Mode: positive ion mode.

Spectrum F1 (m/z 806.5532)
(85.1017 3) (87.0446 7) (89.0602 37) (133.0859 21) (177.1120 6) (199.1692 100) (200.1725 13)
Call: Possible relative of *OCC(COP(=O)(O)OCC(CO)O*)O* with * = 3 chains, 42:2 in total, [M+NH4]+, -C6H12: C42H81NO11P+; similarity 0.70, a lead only. Low-mass fragments fit 89.0602 C4H9O2+, 87.0446 C4H7O2+. Often a marker: 89.0602 (polyethylene glycol unit); isomers are possible. Retention 305 s.

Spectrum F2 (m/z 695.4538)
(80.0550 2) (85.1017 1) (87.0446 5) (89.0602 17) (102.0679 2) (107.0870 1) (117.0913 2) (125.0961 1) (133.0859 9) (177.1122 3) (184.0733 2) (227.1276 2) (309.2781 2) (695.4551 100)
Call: Tentative composition C33H68NaO13+. This ion alone may not settle the call. (p = 0.73). Retention 306 s.
Fragment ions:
- 695.4551 C33H68NaO13+ (precursor)
- 227.1276 C12H19O4+
- 184.0733 C9H12O4+•
- 125.0961 C8H13O+
- 117.0913 C6H13O2+
- 89.0602 C4H9O2+
- 87.0446 C4H7O2+
- 85.1017 C6H13+

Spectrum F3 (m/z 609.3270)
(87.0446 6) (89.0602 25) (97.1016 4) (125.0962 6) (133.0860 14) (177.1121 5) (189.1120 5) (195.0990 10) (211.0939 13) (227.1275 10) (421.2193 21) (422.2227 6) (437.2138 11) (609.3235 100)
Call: Tentative composition C30H50NaO11+. Retention 306 s.
Fragment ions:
- 609.3235 C30H50NaO11+ (precursor)
- 437.2138 C21H34NaO8+
- 421.2193 C21H34NaO7+
- 227.1275 C12H19O4+
- 211.0939 C9H16NaO4+
- 195.0990 C9H16NaO3+
- 189.1120 C9H17O4+
- 125.0962 C8H13O+
- 97.1016 C7H13+
- 89.0602 C4H9O2+
- 87.0446 C4H7O2+

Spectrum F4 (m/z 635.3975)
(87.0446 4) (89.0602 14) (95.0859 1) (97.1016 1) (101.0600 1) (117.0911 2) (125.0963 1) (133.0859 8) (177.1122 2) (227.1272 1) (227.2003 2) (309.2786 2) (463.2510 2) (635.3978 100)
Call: Tentatively CCCCCCCCCC(=O)OCCOCCOCCOCCOCCOCCOCCOCCOCCOCCO (C30H60O12, [M+Na]+). This ion alone may not settle the call. (p = 0.61). Retention 306 s.
Fragment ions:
- 635.3978 C30H60NaO12+ (precursor)
- 463.2510 C20H40NaO10+
- 309.2786 C20H37O2+
- 227.2003 C14H27O2+
- 227.1272 C12H19O4+
- 125.0963 C8H13O+
- 117.0911 C6H13O2+
- 101.0600 C5H9O2+
- 97.1016 C7H13+
- 95.0859 C7H11+
- 89.0602 C4H9O2+
- 87.0446 C4H7O2+

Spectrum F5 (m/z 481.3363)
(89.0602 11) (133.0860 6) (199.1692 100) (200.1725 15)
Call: Tentative composition C24H49O9+. (p = 0.81). Retention 307 s.
Fragment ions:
- 199.1692 C12H23O2+
- 89.0602 C4H9O2+
Structure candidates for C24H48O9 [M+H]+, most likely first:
- CCCCCCCCCC(=O)OCCOCCOCCOCCOCCOCCOCCO (25%)
- not listed (75%)

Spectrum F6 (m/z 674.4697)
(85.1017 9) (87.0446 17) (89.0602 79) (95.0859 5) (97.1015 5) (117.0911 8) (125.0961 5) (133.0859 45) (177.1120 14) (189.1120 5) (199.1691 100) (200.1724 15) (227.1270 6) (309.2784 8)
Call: Tentative composition C32H68NO13+. This ion alone may not settle the call. (p = 0.67). Retention 308 s.
Fragment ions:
- 309.2784 C20H37O2+
- 227.1270 C12H19O4+
- 199.1691 C12H23O2+
- 189.1120 C9H17O4+
- 125.0961 C8H13O+
- 117.0911 C6H13O2+
- 97.1015 C7H13+
- 95.0859 C7H11+
- 89.0602 C4H9O2+
- 87.0446 C4H7O2+
- 85.1017 C6H13+

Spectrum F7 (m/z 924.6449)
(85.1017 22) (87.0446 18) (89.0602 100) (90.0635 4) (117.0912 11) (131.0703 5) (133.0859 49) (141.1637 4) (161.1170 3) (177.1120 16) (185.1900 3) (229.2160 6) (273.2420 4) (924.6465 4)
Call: Tentatively CCCCCCCCCCOCCOCCOCCOCCOCCOCCOCCOCCOCCOCCOCCOCCOCCOCCOCCOCCOCCO or a related isomer (C44H90O18, [M+NH4]+). (p = 0.52). Retention 309 s.
Fragment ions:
- 924.6465 C44H94NO18+ (precursor)
- 229.2160 C14H29O2+
- 131.0703 C6H11O3+
- 117.0912 C6H13O2+
- 89.0602 C4H9O2+
- 87.0446 C4H7O2+
- 85.1017 C6H13+
Structure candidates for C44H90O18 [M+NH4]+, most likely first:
- CCCCCCCCCCOCCOCCOCCOCCOCCOCCOCCOCCOCCOCCOCCOCCOCCOCCOCCOCCOCCO (41%)
- not listed (59%)

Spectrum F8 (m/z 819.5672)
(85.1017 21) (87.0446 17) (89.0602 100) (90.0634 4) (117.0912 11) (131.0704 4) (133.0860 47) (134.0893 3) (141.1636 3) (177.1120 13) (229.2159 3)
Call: Tentative composition C40H83O16+. (p = 0.84). Retention 310 s.
Fragment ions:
- 131.0704 C6H11O3+
- 117.0912 C6H13O2+
- 89.0602 C4H9O2+
- 87.0446 C4H7O2+
- 85.1017 C6H13+

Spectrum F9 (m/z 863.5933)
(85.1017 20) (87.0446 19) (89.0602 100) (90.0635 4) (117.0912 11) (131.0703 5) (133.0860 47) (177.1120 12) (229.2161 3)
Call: Tentative composition C42H87O17+. This ion alone may not settle the call. (p = 0.89). Retention 312 s.
Fragment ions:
- 131.0703 C6H11O3+
- 117.0912 C6H13O2+
- 89.0602 C4H9O2+
- 87.0446 C4H7O2+
- 85.1017 C6H13+

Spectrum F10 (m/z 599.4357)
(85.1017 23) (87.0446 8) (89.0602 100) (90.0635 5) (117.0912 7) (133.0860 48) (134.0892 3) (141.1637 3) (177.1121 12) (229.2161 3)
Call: Tentatively CCCCCCCCCCOCCOCCOCCOCCOCCOCCOCCOCCOCCOCCO or a related isomer (C30H62O11, [M+H]+). (p = 0.58). Retention 312 s.
Fragment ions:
- 117.0912 C6H13O2+
- 89.0602 C4H9O2+
- 87.0446 C4H7O2+
- 85.1017 C6H13+
Structure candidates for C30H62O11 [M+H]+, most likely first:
- CCCCCCCCCCOCCOCCOCCOCCOCCOCCOCCOCCOCCOCCO (58%)
- CCCCCCC(CCC)OCCOCCOCCOCCOCCOCCOCCOCCOCCOCCO (3%)
- not listed (39%)

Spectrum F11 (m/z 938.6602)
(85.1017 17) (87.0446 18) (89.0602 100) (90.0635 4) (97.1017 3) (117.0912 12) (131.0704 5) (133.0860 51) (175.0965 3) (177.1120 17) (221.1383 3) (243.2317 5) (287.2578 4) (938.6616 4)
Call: Tentatively CCCCCCCCCCCOCCOCCOCCOCCOCCOCCOCCOCCOCCOCCOCCOCCOCCOCCOCCOCCOCCO or a related isomer (C45H92O18, [M+NH4]+). Likely class: Organooxygen compounds. (p = 0.52). Retention 318 s.
Fragment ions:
- 938.6616 C45H96NO18+ (precursor)
- 243.2317 C15H31O2+
- 131.0704 C6H11O3+
- 117.0912 C6H13O2+
- 89.0602 C4H9O2+
- 87.0446 C4H7O2+
- 85.1017 C6H13+
Structure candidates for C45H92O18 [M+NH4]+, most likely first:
- CCCCCCCCCCCOCCOCCOCCOCCOCCOCCOCCOCCOCCOCCOCCOCCOCCOCCOCCOCCOCCO (52%)
- not listed (48%)

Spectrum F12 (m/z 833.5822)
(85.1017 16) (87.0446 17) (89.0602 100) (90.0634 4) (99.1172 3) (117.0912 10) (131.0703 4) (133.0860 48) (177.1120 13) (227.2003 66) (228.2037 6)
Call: Tentatively CCCCCCCCCCCOCCOCCOCCOCCOCCOCCOCCOCCOCCOCCOCCOCCOCCOCCOCCO or a related isomer (C41H84O16, [M+H]+). (p = 0.51). Retention 319 s.
Fragment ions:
- 227.2003 C14H27O2+
- 131.0703 C6H11O3+
- 117.0912 C6H13O2+
- 89.0602 C4H9O2+
- 87.0446 C4H7O2+
- 85.1017 C6H13+
Structure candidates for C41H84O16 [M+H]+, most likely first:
- CCCCCCCCCCCOCCOCCOCCOCCOCCOCCOCCOCCOCCOCCOCCOCCOCCOCCOCCO (34%)
- not listed (66%)

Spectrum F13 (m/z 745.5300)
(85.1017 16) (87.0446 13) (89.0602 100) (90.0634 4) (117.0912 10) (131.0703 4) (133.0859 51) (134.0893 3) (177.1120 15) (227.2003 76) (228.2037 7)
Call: Tentative composition C37H77O14+. (p = 0.83). Retention 320 s.
Fragment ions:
- 227.2003 C14H27O2+
- 131.0703 C6H11O3+
- 117.0912 C6H13O2+
- 89.0602 C4H9O2+
- 87.0446 C4H7O2+
- 85.1017 C6H13+

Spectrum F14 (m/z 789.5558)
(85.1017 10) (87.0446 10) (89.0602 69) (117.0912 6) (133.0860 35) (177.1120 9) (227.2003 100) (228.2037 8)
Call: Tentative composition C39H81O15+. Likely class: Organooxygen compounds. (p = 0.58). Retention 321 s.
Fragment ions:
- 227.2003 C14H27O2+
- 117.0912 C6H13O2+
- 89.0602 C4H9O2+
- 87.0446 C4H7O2+
- 85.1017 C6H13+
Structure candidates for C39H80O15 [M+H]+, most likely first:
- CCCCCCCCCCCOCCOCCOCCOCCOCCOCCOCCOCCOCCOCCOCCOCCOCCOCCO (41%)
- not listed (59%)

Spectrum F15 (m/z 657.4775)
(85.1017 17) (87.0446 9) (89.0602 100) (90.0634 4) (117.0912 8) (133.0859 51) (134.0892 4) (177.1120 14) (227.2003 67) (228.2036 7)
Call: Tentatively CCCCCCCCCCCOCCOCCOCCOCCOCCOCCOCCOCCOCCOCCOCCO or a related isomer (C33H68O12, [M+H]+). (p = 0.52). Retention 321 s.
Fragment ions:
- 227.2003 C14H27O2+
- 117.0912 C6H13O2+
- 89.0602 C4H9O2+
- 87.0446 C4H7O2+
- 85.1017 C6H13+
Structure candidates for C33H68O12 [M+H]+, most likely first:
- CCCCCCCCCCCOCCOCCOCCOCCOCCOCCOCCOCCOCCOCCOCCO (52%)
- not listed (48%)

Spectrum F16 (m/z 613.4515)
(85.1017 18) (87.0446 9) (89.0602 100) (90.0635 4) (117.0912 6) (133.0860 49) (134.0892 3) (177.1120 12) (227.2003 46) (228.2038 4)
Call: Tentatively CCCCCCCCCCCOCCOCCOCCOCCOCCOCCOCCOCCOCCOCCO or a related isomer (C31H64O11, [M+H]+). (p = 0.58). Retention 321 s.
Fragment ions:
- 227.2003 C14H27O2+
- 117.0912 C6H13O2+
- 89.0602 C4H9O2+
- 87.0446 C4H7O2+
- 85.1017 C6H13+
Structure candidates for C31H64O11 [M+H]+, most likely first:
- CCCCCCCCCCCOCCOCCOCCOCCOCCOCCOCCOCCOCCOCCO (58%)
- not listed (42%)

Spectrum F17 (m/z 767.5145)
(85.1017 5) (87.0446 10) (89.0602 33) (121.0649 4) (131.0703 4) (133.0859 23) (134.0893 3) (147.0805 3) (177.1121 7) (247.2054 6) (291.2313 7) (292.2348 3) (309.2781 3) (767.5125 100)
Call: Low-mass fragments fit 121.0649 C8H9O+, 89.0602 C4H9O2+, 87.0446 C4H7O2+, 85.1017 C6H13+. Often a marker: 89.0602 (polyethylene glycol unit); isomers are possible. Retention 323 s.

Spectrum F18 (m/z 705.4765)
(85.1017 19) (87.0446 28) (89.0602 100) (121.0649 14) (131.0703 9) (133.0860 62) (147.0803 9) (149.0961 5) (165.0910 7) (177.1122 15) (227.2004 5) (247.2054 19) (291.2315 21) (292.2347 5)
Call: Tentatively CCCCCCCCCc1ccc(OCCOCCOCCOCCOCCOCCOCCOCCOCCOCCOCCO)cc1 or a related isomer (C37H68O12, [M+H]+). Likely class: Phenol ethers. (p = 0.52). Retention 324 s.
Fragment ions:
- 291.2315 C19H31O2+
- 247.2054 C17H27O+
- 227.2004 C14H27O2+
- 165.0910 C10H13O2+
- 149.0961 C10H13O+
- 147.0803 C10H11O+
- 131.0703 C6H11O3+
- 121.0649 C8H9O+
- 89.0602 C4H9O2+
- 87.0446 C4H7O2+
- 85.1017 C6H13+
Structure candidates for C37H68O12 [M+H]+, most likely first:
- CCCCCCCCCc1ccc(OCCOCCOCCOCCOCCOCCOCCOCCOCCOCCOCCO)cc1 (38%)
- CCCCCCC(C)(C)c1ccc(OCCOCCOCCOCCOCCOCCOCCOCCOCCOCCOCCO)cc1 (4%)
- CCC(C)CCC(CC)c1ccc(OCCOCCOCCOCCOCCOCCOCCOCCOCCOCCOCCO)cc1 (3%)
- not listed (55%)

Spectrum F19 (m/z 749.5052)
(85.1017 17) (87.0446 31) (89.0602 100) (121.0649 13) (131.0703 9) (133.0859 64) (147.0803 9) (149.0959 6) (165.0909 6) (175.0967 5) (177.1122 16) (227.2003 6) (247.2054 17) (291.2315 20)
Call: Tentatively CCCCCCCCCc1ccc(OCCOCCOCCOCCOCCOCCOCCOCCOCCOCCOCCOCCO)cc1 or a related isomer (C39H72O13, [M+H]+). Likely class: Phenol ethers. (p = 0.52). Retention 325 s.
Fragment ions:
- 291.2315 C19H31O2+
- 247.2054 C17H27O+
- 227.2003 C14H27O2+
- 175.0967 C8H15O4+
- 165.0909 C10H13O2+
- 149.0959 C10H13O+
- 147.0803 C10H11O+
- 131.0703 C6H11O3+
- 121.0649 C8H9O+
- 89.0602 C4H9O2+
- 87.0446 C4H7O2+
- 85.1017 C6H13+
Structure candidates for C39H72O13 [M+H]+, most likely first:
- CCCCCCCCCc1ccc(OCCOCCOCCOCCOCCOCCOCCOCCOCCOCCOCCOCCO)cc1 (38%)
- not listed (62%)

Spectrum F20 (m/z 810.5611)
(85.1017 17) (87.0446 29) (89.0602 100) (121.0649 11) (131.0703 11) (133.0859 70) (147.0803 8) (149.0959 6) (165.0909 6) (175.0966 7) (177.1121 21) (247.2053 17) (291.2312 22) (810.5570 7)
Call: Tentatively CCCCCCCCCc1ccc(OCCOCCOCCOCCOCCOCCOCCOCCOCCOCCOCCOCCOCCO)cc1 or a related isomer (C41H76O14, [M+NH4]+). (p = 0.52). Retention 325 s.
Fragment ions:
- 810.5570 C41H80NO14+ (precursor)
- 291.2312 C19H31O2+
- 247.2053 C17H27O+
- 175.0966 C8H15O4+
- 165.0909 C10H13O2+
- 149.0959 C10H13O+
- 147.0803 C10H11O+
- 131.0703 C6H11O3+
- 121.0649 C8H9O+
- 89.0602 C4H9O2+
- 87.0446 C4H7O2+
- 85.1017 C6H13+
Structure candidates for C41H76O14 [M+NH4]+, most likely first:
- CCCCCCCCCc1ccc(OCCOCCOCCOCCOCCOCCOCCOCCOCCOCCOCCOCCOCCO)cc1 (23%)
- CCCCCCC(C)(C)c1ccc(OCCOCCOCCOCCOCCOCCOCCOCCOCCOCCOCCOCCOCCO)cc1 (5%)
- CCC(C)CCC(CC)c1ccc(OCCOCCOCCOCCOCCOCCOCCOCCOCCOCCOCCOCCOCCO)cc1 (5%)
- CCCCCC(C)(CC)c1ccc(OCCOCCOCCOCCOCCOCCOCCOCCOCCOCCOCCOCCOCCO)cc1 (3%)
- not listed (64%)

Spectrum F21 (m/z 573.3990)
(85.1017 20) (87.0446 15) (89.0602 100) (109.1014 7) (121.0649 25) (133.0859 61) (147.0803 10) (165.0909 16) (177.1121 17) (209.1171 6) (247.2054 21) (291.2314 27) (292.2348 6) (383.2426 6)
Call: Tentatively CCCCCCCCCc1ccc(OCCOCCOCCOCCOCCOCCOCCOCCO)cc1 or a related isomer (C31H56O9, [M+H]+). (p = 0.52). Retention 326 s.
Fragment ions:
- 383.2426 C21H35O6+
- 291.2314 C19H31O2+
- 247.2054 C17H27O+
- 209.1171 C12H17O3+
- 165.0909 C10H13O2+
- 147.0803 C10H11O+
- 121.0649 C8H9O+
- 109.1014 C8H13+
- 87.0446 C4H7O2+
- 85.1017 C6H13+
Structure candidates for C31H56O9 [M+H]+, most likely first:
- CCCCCCCCCc1ccc(OCCOCCOCCOCCOCCOCCOCCOCCO)cc1 (25%)
- CCCCCCC(C)(C)c1ccc(OCCOCCOCCOCCOCCOCCOCCOCCO)cc1 (6%)
- CCC(C)CCC(CC)c1ccc(OCCOCCOCCOCCOCCOCCOCCOCCO)cc1 (3%)
- not listed (66%)

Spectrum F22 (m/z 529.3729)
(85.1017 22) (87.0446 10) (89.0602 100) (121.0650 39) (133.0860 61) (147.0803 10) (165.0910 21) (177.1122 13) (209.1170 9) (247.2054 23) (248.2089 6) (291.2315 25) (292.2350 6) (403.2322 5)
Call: Ion C29H53O8+, likely [M+H]+ of C29H52O8; structure open. (p = 0.99). Retention 327 s.
Fragment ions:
- 403.2322 C20H35O8+
- 291.2315 C19H31O2+
- 247.2054 C17H27O+
- 209.1170 C12H17O3+
- 165.0910 C10H13O2+
- 147.0803 C10H11O+
- 121.0650 C8H9O+
- 87.0446 C4H7O2+
- 85.1017 C6H13+
Structure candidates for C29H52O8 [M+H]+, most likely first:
- CCCCCCCCCc1ccc(OCCOCCOCCOCCOCCOCCOCCO)cc1 (22%)
- CCCCCCC(C)(C)c1ccc(OCCOCCOCCOCCOCCOCCOCCO)cc1 (15%)
- not listed (63%)

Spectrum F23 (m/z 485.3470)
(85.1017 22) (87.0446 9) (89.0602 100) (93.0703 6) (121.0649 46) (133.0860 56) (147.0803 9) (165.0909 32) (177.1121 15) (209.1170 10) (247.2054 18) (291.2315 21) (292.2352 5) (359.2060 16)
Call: Tentatively CCCCCCCCCc1ccc(OCCOCCOCCOCCOCCOCCO)cc1 or a related isomer (C27H48O7, [M+H]+). (p = 0.51). Retention 327 s.
Fragment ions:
- 359.2060 C18H31O7+
- 291.2315 C19H31O2+
- 247.2054 C17H27O+
- 209.1170 C12H17O3+
- 165.0909 C10H13O2+
- 147.0803 C10H11O+
- 121.0649 C8H9O+
- 93.0703 C7H9+
- 87.0446 C4H7O2+
- 85.1017 C6H13+
Structure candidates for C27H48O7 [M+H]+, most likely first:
- CCCCCCCCCc1ccc(OCCOCCOCCOCCOCCOCCO)cc1 (12%)
- CCCCCCC(C)(C)c1ccc(OCCOCCOCCOCCOCCOCCO)cc1 (12%)
- not listed (76%)

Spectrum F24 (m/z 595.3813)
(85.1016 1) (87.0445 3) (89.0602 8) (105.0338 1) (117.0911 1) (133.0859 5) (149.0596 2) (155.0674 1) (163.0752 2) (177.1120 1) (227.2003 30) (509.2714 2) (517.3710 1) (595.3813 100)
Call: Tentatively CCCCCCCCCc1ccc(OCCOCCOCCOCCOCCOCCOCCOCCO)cc1 or a related isomer (C31H56O9, [M+Na]+). This ion alone may not settle the call. (p = 0.50). Retention 327 s.
Fragment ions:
- 595.3813 C31H56NaO9+ (precursor)
- 509.2714 C25H42NaO9+ loss of C6H14
- 227.2003 C14H27O2+
- 163.0752 C10H11O2+
- 149.0596 C9H9O2+
- 87.0445 C4H7O2+

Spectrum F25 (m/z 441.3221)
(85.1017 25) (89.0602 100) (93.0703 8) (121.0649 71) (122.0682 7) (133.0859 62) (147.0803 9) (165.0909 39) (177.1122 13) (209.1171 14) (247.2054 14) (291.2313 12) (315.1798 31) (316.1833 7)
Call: Tentatively CCCCCCCCCc1ccc(OCCOCCOCCOCCOCCO)cc1 or a related isomer (C25H44O6, [M+H]+). (p = 0.51). Retention 328 s.
Fragment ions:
- 315.1798 C16H27O6+
- 291.2313 C19H31O2+
- 247.2054 C17H27O+
- 209.1171 C12H17O3+
- 165.0909 C10H13O2+
- 147.0803 C10H11O+
- 121.0649 C8H9O+
- 93.0703 C7H9+
- 85.1017 C6H13+
Structure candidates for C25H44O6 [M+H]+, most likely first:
- CCCCCCC(C)(C)c1ccc(OCCOCCOCCOCCOCCO)cc1 (23%)
- CCCCCCCCCc1ccc(OCCOCCOCCOCCOCCO)cc1 (22%)
- not listed (55%)

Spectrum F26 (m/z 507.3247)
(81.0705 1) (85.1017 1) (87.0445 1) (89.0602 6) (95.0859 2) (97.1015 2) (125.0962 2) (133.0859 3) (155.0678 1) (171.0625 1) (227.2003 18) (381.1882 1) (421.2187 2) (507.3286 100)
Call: Low-mass fragments fit 125.0962 C8H13O+, 97.1015 C7H13+, 95.0859 C7H11+, 89.0602 C4H9O2+, 87.0445 C4H7O2+, 85.1017 C6H13+, 81.0705 C6H9+. Often a marker: 89.0602 (polyethylene glycol unit); isomers are possible. Retention 328 s.

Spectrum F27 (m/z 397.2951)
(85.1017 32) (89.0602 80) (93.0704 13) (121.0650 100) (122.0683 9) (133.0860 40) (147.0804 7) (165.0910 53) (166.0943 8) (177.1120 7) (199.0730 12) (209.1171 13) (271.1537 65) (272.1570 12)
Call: Tentatively nonoxynol 4, CCCCCCCCCc1ccc(OCCOCCOCCOCCO)cc1 or a related isomer (C23H40O5, [M+H]+). (p = 0.51). Retention 328 s.
Fragment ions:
- 271.1537 C14H23O5+
- 209.1171 C12H17O3+
- 165.0910 C10H13O2+
- 147.0804 C10H11O+
- 121.0650 C8H9O+
- 93.0704 C7H9+
- 85.1017 C6H13+
Structure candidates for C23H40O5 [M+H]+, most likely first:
- CCCCCCC(C)(C)c1ccc(OCCOCCOCCOCCO)cc1 (25%)
- nonoxynol 4, CCCCCCCCCc1ccc(OCCOCCOCCOCCO)cc1 (19%)
- not listed (56%)

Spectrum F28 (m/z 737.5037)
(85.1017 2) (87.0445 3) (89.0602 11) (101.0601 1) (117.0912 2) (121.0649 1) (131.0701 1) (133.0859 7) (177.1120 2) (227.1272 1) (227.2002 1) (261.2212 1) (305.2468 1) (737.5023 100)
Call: Tentative composition C36H74NaO13+. This ion alone may not settle the call. (p = 0.75). Retention 329 s.
Fragment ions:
- 737.5023 C36H74NaO13+ (precursor)
- 261.2212 C18H29O+
- 227.2002 C14H27O2+
- 227.1272 C12H19O4+
- 131.0701 C6H11O3+
- 121.0649 C8H9O+
- 117.0912 C6H13O2+
- 101.0601 C5H9O2+
- 89.0602 C4H9O2+
- 87.0445 C4H7O2+
- 85.1017 C6H13+

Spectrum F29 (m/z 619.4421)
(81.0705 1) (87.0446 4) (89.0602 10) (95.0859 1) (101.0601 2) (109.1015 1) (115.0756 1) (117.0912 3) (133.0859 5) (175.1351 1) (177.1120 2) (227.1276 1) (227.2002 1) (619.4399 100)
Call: Ion C31H64NaO10+, likely [M+Na]+ of C31H64O10; structure open. Likely class: Organooxygen compounds. This ion alone may not settle the call. (p = 0.80). Retention 331 s.
Fragment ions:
- 619.4399 C31H64NaO10+ (precursor)
- 227.2002 C14H27O2+
- 227.1276 C12H19O4+
- 117.0912 C6H13O2+
- 115.0756 C6H11O2+
- 109.1015 C8H13+
- 101.0601 C5H9O2+
- 95.0859 C7H11+
- 89.0602 C4H9O2+
- 87.0446 C4H7O2+
- 81.0705 C6H9+

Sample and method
Organism or sample type: Homo sapiens
MS platform: Q Exactive
Preparation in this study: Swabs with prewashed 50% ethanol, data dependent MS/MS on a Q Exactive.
Extract: 50% ethanol swab
Material: skin or object surface swab
Dataset: MS Group 4 Person 4.1 through 4.4
